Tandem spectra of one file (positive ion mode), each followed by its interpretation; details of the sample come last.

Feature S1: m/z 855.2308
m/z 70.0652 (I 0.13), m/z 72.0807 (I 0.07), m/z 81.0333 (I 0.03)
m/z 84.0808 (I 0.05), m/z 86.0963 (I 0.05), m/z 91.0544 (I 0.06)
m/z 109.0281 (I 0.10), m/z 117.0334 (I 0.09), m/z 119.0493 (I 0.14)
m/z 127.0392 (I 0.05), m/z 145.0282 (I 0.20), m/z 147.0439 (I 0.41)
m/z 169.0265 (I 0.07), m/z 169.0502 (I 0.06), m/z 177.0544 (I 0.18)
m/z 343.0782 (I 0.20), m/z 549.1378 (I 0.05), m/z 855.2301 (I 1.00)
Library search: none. Formula: undetermined. By mass alone: 127.0392 C6H7O3+, 109.0281 C6H5O2+, 91.0544 C7H7+, 86.0963 C5H12N+, 84.0808 C5H10N+, 81.0333 C5H5O+, 72.0807 C4H10N+, 70.0652 C4H8N+. Often a marker: 70.0652 (proline immonium); isomers are possible. Energy setting: 27.5.

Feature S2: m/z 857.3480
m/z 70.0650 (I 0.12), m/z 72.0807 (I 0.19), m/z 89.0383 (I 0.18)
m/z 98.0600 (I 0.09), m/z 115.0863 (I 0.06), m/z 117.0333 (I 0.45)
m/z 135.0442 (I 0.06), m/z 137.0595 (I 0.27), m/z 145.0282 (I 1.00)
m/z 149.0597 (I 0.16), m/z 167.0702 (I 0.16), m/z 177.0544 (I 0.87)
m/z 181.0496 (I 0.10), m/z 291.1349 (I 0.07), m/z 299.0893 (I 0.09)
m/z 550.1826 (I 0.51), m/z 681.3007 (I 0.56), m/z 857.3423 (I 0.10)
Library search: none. Formula: undetermined. By mass alone: 167.0702 C9H11O3+, 137.0595 C8H9O2+, 115.0863 C5H11N2O+, 98.0600 C5H8NO+, 89.0383 C7H5+, 72.0807 C4H10N+, 70.0650 C4H8N+. Energy setting: 27.5.

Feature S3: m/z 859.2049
m/z 70.0649 (I 0.07), m/z 72.0804 (I 0.04), m/z 86.0962 (I 0.04)
m/z 89.0383 (I 0.07) (C7H5+), m/z 91.0537 (I 0.04) (C7H7+), m/z 117.0332 (I 0.21) (C8H5O+)
m/z 119.0494 (I 0.08) (C8H7O+), m/z 133.0283 (I 0.04) (C8H5O2+), m/z 145.0284 (I 0.67) (C9H5O2+)
m/z 146.0596 (I 0.16), m/z 147.0439 (I 0.15) (C9H7O2+), m/z 149.0595 (I 0.05) (C9H9O2+)
m/z 162.0546 (I 0.16), m/z 167.0698 (I 0.04) (C9H11O3+), m/z 177.0542 (I 0.74) (C10H9O3+)
m/z 187.9522 (I 0.04), m/z 841.3083 (I 0.05), m/z 859.2031 (I 1.00) (C38H44KO20+ precursor)
Ion formula probably C38H44KO20+. Estimated probability 0.51. Energy setting: 27.5.

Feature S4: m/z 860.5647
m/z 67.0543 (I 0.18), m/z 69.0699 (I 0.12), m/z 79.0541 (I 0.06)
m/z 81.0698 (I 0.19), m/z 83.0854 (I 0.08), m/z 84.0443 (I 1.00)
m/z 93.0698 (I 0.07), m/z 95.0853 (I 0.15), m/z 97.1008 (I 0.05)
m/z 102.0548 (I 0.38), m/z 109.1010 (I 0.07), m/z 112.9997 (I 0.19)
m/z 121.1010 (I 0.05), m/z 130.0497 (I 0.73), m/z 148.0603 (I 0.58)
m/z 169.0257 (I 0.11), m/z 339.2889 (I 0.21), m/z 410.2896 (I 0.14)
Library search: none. Formula: undetermined. By mass alone: 148.0603 C5H10NO4+, 130.0497 C5H8NO3+, 121.1010 C9H13+, 109.1010 C8H13+, 102.0548 C4H8NO2+, 95.0853 C7H11+, 93.0698 C7H9+, 84.0443 C4H6NO+, 83.0854 C6H11+, 81.0698 C6H9+, 79.0541 C6H7+, 69.0699 C5H9+, 67.0543 C5H7+. Often a marker: 84.0443 (glutamate or glutamine fragment); isomers are possible. Energy setting: 27.5.

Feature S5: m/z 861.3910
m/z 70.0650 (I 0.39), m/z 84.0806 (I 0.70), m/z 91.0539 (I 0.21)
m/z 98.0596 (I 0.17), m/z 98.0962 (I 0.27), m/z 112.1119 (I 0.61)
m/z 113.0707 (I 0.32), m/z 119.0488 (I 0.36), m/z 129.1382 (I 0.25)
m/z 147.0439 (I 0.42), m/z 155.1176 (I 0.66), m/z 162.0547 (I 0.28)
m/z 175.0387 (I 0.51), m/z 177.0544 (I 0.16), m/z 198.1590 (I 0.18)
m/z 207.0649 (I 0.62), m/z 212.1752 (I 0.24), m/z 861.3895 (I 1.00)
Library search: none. Formula: undetermined. By mass alone: 155.1176 C8H15N2O+, 129.1382 C7H17N2+, 113.0707 C5H9N2O+, 112.1119 C7H14N+, 98.0962 C6H12N+, 98.0596 C5H8NO+, 91.0539 C7H7+, 84.0806 C5H10N+, 70.0650 C4H8N+. Often a marker: 91.0539 (benzyl or tropylium), 84.0806 (lysine or pipecolate immonium), 70.0650 (proline immonium); isomers are possible. Energy setting: 27.5.

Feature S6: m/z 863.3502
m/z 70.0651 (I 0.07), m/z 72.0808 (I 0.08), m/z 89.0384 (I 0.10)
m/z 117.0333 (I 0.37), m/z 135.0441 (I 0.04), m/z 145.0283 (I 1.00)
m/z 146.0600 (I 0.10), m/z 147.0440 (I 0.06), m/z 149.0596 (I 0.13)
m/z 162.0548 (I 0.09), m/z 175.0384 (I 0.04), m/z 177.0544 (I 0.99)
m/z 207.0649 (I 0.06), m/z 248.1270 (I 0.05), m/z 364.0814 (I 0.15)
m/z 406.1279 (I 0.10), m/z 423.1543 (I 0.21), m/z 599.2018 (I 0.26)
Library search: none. Formula: undetermined. By mass alone: 89.0384 C7H5+, 72.0808 C4H10N+, 70.0651 C4H8N+. Energy setting: 27.5.

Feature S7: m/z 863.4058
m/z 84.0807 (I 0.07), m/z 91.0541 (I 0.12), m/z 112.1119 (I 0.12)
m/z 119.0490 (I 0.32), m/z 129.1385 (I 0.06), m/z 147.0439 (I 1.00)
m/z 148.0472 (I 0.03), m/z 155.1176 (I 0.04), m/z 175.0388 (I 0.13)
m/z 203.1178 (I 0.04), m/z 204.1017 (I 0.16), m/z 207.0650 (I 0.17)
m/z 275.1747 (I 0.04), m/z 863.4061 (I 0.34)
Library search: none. Formula: undetermined. By mass alone: 129.1385 C7H17N2+, 112.1119 C7H14N+, 91.0541 C7H7+, 84.0807 C5H10N+. Energy setting: 27.5.

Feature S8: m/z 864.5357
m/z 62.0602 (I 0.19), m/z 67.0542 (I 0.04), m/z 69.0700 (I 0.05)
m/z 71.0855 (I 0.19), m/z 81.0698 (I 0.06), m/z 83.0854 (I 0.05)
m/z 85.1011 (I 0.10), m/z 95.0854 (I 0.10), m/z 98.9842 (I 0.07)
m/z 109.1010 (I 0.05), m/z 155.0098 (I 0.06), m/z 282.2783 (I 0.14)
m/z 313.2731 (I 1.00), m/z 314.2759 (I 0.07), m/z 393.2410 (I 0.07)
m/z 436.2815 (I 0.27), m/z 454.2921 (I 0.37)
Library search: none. Formula: undetermined. By mass alone: 95.0854 C7H11+, 85.1011 C6H13+, 81.0698 C6H9+, 71.0855 C5H11+, 62.0602 C2H8NO+. Energy setting: 27.5.

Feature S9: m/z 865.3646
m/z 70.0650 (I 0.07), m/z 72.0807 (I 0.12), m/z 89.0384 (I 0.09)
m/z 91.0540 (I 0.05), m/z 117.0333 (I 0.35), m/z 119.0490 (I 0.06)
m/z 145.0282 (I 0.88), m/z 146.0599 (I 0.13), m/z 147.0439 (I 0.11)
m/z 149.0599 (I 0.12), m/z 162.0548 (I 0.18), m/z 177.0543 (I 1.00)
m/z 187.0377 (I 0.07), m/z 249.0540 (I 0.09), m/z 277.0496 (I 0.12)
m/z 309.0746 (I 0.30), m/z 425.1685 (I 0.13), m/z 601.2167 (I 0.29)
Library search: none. Formula: undetermined. By mass alone: 91.0540 C7H7+, 89.0384 C7H5+, 72.0807 C4H10N+, 70.0650 C4H8N+. Energy setting: 27.5.

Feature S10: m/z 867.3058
m/z 91.0540 (I 0.09) (C7H7+), m/z 107.0489 (I 0.08) (C7H7O+), m/z 109.0282 (I 0.15) (C6H5O2+)
m/z 127.0387 (I 0.08) (C6H7O3+), m/z 137.0596 (I 0.09) (C8H9O2+), m/z 145.0282 (I 0.18) (C9H5O2+)
m/z 145.0648 (I 0.15) (C10H9O+), m/z 163.0387 (I 0.09) (C9H7O3+), m/z 165.0544 (I 0.09) (C9H9O3+)
m/z 167.0701 (I 0.49) (C9H11O3+), m/z 171.0649 (I 0.10) (C8H11O4+), m/z 173.0594 (I 0.17) (C11H9O2+)
m/z 177.0544 (I 0.31) (C10H9O3+), m/z 181.0492 (I 1.00) (C9H9O4+), m/z 191.0701 (I 0.10) (C11H11O3+)
m/z 225.0750 (I 0.08) (C11H13O5+), m/z 385.1274 (I 0.11) (C21H21O7+), m/z 641.2215 (I 0.42) (C33H37O13+)
Ion C44H51O18+, likely [M+H]+ of C44H50O18; structure open. Estimated probability 0.78. Energy setting: 27.5.
Candidates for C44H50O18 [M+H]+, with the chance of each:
- COc1cc(C(=O)C(CO)Oc2c(OC)cc(C3OCC4C(c5cc(OC)c(OC(CO)C(=O)c6cc(OC)c(O)c(OC)c6)c(OC)c5)OCC34)cc2OC)cc(OC)c1O (in silico): 0.13
- other: 0.87

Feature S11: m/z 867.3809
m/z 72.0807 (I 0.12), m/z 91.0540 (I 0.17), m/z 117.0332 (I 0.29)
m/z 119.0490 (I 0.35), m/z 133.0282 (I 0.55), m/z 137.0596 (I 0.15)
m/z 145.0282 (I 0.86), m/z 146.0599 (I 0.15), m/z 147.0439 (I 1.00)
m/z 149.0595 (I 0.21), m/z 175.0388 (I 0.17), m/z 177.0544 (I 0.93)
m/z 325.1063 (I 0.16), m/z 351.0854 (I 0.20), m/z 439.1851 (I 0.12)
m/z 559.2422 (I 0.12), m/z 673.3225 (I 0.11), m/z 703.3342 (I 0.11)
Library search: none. Formula: undetermined. By mass alone: 137.0596 C8H9O2+, 91.0540 C7H7+, 72.0807 C4H10N+. Often a marker: 91.0540 (benzyl or tropylium); isomers are possible. Energy setting: 27.5.

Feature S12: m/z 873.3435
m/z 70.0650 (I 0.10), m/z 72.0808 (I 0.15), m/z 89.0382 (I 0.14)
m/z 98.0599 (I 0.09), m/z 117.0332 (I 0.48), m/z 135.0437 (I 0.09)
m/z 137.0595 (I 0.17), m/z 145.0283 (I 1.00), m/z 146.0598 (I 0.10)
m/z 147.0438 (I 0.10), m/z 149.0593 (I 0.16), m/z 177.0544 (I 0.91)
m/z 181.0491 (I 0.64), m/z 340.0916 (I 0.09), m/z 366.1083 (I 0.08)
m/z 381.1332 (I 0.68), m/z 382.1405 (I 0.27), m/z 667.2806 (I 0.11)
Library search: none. Formula: undetermined. By mass alone: 98.0599 C5H8NO+, 89.0382 C7H5+, 72.0808 C4H10N+, 70.0650 C4H8N+. Energy setting: 27.5.

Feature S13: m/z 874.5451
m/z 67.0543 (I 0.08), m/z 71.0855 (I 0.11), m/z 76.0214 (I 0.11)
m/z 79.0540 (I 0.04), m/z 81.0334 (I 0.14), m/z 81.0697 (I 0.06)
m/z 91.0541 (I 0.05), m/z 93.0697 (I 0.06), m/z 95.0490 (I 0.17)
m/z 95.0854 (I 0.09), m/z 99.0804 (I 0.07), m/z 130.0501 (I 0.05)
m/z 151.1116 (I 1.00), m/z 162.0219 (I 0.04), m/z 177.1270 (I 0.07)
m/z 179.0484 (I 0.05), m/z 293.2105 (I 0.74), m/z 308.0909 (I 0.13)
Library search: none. Formula: undetermined. By mass alone: 151.1116 C10H15O+, 99.0804 C6H11O+, 95.0854 C7H11+, 95.0490 C6H7O+, 93.0697 C7H9+, 81.0697 C6H9+, 81.0334 C5H5O+, 71.0855 C5H11+, 67.0543 C5H7+. Energy setting: 27.5.

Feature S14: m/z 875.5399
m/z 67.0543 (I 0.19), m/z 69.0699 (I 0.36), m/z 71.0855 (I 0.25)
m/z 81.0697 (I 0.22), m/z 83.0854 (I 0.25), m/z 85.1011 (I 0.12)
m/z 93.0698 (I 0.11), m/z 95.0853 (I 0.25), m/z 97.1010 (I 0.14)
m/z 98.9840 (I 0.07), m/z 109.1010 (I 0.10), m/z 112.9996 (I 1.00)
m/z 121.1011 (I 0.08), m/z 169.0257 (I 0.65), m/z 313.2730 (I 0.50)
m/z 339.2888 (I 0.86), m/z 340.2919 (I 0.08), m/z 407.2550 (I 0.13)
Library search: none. Formula: undetermined. By mass alone: 121.1011 C9H13+, 109.1010 C8H13+, 97.1010 C7H13+, 95.0853 C7H11+, 93.0698 C7H9+, 85.1011 C6H13+, 83.0854 C6H11+, 81.0697 C6H9+, 71.0855 C5H11+, 69.0699 C5H9+, 67.0543 C5H7+. Energy setting: 27.5.

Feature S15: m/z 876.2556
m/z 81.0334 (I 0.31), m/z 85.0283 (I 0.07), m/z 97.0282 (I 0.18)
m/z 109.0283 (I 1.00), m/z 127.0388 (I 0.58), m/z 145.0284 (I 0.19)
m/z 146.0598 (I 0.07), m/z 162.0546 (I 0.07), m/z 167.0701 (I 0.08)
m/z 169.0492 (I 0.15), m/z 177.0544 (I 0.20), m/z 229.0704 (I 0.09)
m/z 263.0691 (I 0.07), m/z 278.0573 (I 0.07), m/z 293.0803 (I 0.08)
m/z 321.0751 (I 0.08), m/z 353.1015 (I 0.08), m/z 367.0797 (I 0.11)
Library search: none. Formula: undetermined. By mass alone: 169.0492 C8H9O4+, 167.0701 C9H11O3+, 127.0388 C6H7O3+, 109.0283 C6H5O2+, 97.0282 C5H5O2+, 85.0283 C4H5O2+, 81.0334 C5H5O+. Energy setting: 27.5.

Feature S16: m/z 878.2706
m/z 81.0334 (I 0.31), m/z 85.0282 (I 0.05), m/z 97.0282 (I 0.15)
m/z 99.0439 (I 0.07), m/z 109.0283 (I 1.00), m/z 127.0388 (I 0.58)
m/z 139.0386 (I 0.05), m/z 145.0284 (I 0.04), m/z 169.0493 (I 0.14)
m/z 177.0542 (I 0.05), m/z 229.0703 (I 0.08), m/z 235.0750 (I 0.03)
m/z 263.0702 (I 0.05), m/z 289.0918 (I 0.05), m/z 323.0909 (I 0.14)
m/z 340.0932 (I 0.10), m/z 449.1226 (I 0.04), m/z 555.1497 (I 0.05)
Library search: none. Formula: undetermined. By mass alone: 169.0493 C8H9O4+, 127.0388 C6H7O3+, 109.0283 C6H5O2+, 99.0439 C5H7O2+, 97.0282 C5H5O2+, 81.0334 C5H5O+. Energy setting: 27.5.

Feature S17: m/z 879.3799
m/z 72.0807 (I 0.10) (C4H10N+), m/z 89.0384 (I 0.10) (C7H5+), m/z 117.0332 (I 0.38) (C8H5O+)
m/z 137.0595 (I 0.11) (C8H9O2+), m/z 145.0282 (I 0.95) (C9H5O2+), m/z 149.0596 (I 0.14) (C9H9O2+)
m/z 177.0543 (I 1.00) (C10H9O3+), m/z 201.0540 (I 0.08) (C12H9O3+), m/z 205.0646 (I 0.08) (C15H9O+)
m/z 237.0904 (I 0.10) (C16H13O2+), m/z 265.0852 (I 0.15) (C17H13O3+), m/z 323.0908 (I 0.14) (C19H15O5+)
m/z 325.1064 (I 0.28) (C19H17O5+), m/z 413.2059 (I 0.09) (C23H29N2O5+), m/z 439.1855 (I 0.18) (C24H27N2O6+)
m/z 589.2536 (I 0.08) (C33H37N2O8+), m/z 615.2328 (I 0.09) (C34H35N2O9+), m/z 703.3323 (I 0.25) (C38H47N4O9+)
Ion C48H55N4O12+, likely [M+H]+ of C48H54N4O12; structure open. Estimated probability 0.83. Energy setting: 27.5.

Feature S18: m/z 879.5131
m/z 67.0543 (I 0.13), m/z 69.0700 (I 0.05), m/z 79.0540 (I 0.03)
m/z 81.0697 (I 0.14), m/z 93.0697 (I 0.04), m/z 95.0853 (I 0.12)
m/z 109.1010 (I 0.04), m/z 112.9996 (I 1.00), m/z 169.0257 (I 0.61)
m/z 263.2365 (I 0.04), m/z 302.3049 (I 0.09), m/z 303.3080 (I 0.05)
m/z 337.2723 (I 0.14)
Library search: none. Formula: undetermined. By mass alone: 95.0853 C7H11+, 81.0697 C6H9+, 67.0543 C5H7+. Energy setting: 27.5.

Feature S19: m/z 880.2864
m/z 81.0334 (I 0.12) (C5H5O+), m/z 89.0383 (I 0.05) (C7H5+), m/z 97.0282 (I 0.04) (C5H5O2+)
m/z 99.0438 (I 0.05) (C5H7O2+), m/z 109.0283 (I 0.32) (C6H5O2+), m/z 117.0333 (I 0.20) (C8H5O+)
m/z 127.0387 (I 0.18) (C6H7O3+), m/z 145.0282 (I 0.63) (C9H5O2+), m/z 149.0595 (I 0.07) (C9H9O2+)
m/z 169.0493 (I 0.17) (C8H9O4+), m/z 177.0543 (I 1.00) (C10H9O3+), m/z 303.0857 (I 0.05) (C16H15O6+)
m/z 345.0960 (I 0.13) (C18H17O7+), m/z 557.1641 (I 0.08) (C28H29O12+)
Tentatively COc1cc(C=CC(=O)OCC2OC(COC(C)=O)(OC3OC(COC(C)=O)C(O)C(OC(C)=O)C3OC(C)=O)C(OC(=O)C=Cc3ccc(O)c(OC)c3)C2O)ccc1O or a related isomer (C40H46O21, [M+NH4]+). Estimated probability 0.53. Energy setting: 27.5.
Candidates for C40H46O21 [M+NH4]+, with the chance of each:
- COc1cc(C=CC(=O)OCC2OC(COC(C)=O)(OC3OC(COC(C)=O)C(OC(C)=O)C(O)C3OC(C)=O)C(OC(=O)C=Cc3ccc(O)c(OC)c3)C2O)ccc1O: 0.30
- COc1cc(C=CC(=O)OCC2OC(COC(C)=O)(OC3OC(COC(C)=O)C(O)C(OC(C)=O)C3OC(C)=O)C(OC(=O)C=Cc3ccc(O)c(OC)c3)C2O)ccc1O: 0.19
- COc1cc(C=CC(=O)OCC2OC(COC(C)=O)(OC3OC(COC(C)=O)C(OC(C)=O)C(OC(C)=O)C3O)C(OC(=O)C=Cc3ccc(O)c(OC)c3)C2O)ccc1O: 0.09
- other: 0.42

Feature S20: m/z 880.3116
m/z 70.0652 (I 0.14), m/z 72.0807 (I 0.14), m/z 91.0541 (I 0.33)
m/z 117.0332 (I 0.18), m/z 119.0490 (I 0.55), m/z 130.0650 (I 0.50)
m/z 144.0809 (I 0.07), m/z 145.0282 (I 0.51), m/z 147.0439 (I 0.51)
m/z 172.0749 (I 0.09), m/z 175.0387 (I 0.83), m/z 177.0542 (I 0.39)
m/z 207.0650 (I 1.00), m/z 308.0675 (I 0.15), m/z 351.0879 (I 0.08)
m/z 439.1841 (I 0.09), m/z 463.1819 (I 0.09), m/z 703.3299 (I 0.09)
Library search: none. Formula: undetermined. By mass alone: 144.0809 C10H10N+, 130.0650 C9H8N+, 91.0541 C7H7+, 72.0807 C4H10N+, 70.0652 C4H8N+. Often a marker: 130.0650 (indole methylene), 91.0541 (benzyl or tropylium); isomers are possible. Energy setting: 27.5.

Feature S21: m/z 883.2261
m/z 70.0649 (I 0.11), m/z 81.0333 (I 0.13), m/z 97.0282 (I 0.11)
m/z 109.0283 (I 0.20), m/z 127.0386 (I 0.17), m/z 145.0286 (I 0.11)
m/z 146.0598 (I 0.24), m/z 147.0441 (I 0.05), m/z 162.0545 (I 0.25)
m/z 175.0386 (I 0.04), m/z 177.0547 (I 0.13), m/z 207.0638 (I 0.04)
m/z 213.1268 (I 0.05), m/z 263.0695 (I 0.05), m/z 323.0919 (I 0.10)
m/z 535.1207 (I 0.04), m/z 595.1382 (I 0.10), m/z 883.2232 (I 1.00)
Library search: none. Formula: undetermined. By mass alone: 127.0386 C6H7O3+, 109.0283 C6H5O2+, 97.0282 C5H5O2+, 81.0333 C5H5O+, 70.0649 C4H8N+. Often a marker: 70.0649 (proline immonium); isomers are possible. Energy setting: 27.5.

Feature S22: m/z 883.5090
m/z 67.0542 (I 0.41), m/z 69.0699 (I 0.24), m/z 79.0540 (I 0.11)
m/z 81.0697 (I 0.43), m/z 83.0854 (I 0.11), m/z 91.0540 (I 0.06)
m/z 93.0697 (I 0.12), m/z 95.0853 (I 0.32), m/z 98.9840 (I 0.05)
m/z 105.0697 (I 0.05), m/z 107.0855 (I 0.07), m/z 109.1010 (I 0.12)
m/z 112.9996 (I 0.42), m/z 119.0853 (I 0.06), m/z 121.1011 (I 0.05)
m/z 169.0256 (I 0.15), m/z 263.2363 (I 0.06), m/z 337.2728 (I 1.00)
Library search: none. Formula: undetermined. By mass alone: 121.1011 C9H13+, 119.0853 C9H11+, 109.1010 C8H13+, 107.0855 C8H11+, 105.0697 C8H9+, 95.0853 C7H11+, 93.0697 C7H9+, 91.0540 C7H7+, 83.0854 C6H11+, 81.0697 C6H9+, 79.0540 C6H7+, 69.0699 C5H9+, 67.0542 C5H7+. Energy setting: 27.5.

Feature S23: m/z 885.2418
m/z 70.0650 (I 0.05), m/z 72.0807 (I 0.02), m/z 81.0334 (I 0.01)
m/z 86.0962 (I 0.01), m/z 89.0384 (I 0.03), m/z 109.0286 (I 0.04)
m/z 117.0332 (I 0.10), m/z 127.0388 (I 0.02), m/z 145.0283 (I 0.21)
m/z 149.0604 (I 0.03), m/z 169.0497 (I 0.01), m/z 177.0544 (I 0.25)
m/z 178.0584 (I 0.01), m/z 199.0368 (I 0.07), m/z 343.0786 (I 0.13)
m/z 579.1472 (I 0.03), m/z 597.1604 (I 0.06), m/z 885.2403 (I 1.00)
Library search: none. Formula: undetermined. By mass alone: 127.0388 C6H7O3+, 109.0286 C6H5O2+, 89.0384 C7H5+, 81.0334 C5H5O+, 72.0807 C4H10N+, 70.0650 C4H8N+. Often a marker: 70.0650 (proline immonium); isomers are possible. Energy setting: 27.5.

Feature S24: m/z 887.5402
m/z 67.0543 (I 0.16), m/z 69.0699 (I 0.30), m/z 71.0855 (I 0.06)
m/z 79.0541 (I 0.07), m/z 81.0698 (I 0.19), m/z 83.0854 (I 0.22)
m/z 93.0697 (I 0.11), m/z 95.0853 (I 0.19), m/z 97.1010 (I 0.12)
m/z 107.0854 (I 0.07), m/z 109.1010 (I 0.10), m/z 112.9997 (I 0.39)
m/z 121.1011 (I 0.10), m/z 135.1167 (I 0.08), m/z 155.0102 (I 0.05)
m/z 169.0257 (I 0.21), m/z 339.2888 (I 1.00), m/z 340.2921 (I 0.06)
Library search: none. Formula: undetermined. By mass alone: 135.1167 C10H15+, 121.1011 C9H13+, 109.1010 C8H13+, 107.0854 C8H11+, 97.1010 C7H13+, 95.0853 C7H11+, 93.0697 C7H9+, 83.0854 C6H11+, 81.0698 C6H9+, 79.0541 C6H7+, 71.0855 C5H11+, 69.0699 C5H9+, 67.0543 C5H7+. Energy setting: 27.5.

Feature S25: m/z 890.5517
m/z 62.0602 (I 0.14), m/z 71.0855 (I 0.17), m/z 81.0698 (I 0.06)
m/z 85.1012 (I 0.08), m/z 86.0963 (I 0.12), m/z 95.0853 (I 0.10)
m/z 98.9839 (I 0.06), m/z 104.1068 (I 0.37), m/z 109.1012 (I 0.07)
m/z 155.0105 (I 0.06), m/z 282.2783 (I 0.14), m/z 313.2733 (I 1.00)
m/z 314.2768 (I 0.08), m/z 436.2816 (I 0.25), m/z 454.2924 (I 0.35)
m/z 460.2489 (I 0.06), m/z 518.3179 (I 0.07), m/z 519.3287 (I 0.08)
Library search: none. Formula: undetermined. By mass alone: 109.1012 C8H13+, 104.1068 C5H14NO+, 95.0853 C7H11+, 86.0963 C5H12N+, 85.1012 C6H13+, 81.0698 C6H9+, 71.0855 C5H11+, 62.0602 C2H8NO+. Often a marker: 104.1068 (choline); isomers are possible. Energy setting: 27.5.

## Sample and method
Source given for the study: Zea mays
Instrument: Q Exactive
Study: Reference metabolome of Zea mays, several tissues, redundant spectra removed
